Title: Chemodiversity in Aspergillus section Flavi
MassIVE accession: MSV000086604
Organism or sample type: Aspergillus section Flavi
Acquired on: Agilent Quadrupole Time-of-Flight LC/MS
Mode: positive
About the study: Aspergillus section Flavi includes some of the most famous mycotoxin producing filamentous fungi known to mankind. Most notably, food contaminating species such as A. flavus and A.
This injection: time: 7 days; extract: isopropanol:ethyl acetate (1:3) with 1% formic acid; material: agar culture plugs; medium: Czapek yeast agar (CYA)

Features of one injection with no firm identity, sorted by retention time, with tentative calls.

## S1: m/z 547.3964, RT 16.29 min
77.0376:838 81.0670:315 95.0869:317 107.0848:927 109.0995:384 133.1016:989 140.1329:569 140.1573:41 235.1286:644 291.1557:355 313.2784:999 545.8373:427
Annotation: Fragments with one fitting formula: 133.1016 C10H13+, 107.0848 C8H11+, 77.0376 C6H5+.

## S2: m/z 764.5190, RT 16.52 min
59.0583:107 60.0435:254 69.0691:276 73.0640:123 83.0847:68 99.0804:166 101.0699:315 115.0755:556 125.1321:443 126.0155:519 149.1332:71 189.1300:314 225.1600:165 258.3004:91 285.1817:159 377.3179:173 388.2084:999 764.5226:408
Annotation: Fragments with one fitting formula: 125.1321 C9H17+, 115.0755 C6H11O2+, 101.0699 C4H9N2O+, 99.0804 C6H11O+, 83.0847 C6H11+, 69.0691 C5H9+, 60.0435 C2H6NO+.

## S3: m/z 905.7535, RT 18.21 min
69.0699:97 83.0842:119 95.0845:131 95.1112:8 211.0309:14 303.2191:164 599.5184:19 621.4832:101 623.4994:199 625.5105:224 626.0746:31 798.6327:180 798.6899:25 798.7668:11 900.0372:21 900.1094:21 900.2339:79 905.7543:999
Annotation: Tentative composition C57H102NaO6+. A better scan would help confirm this.
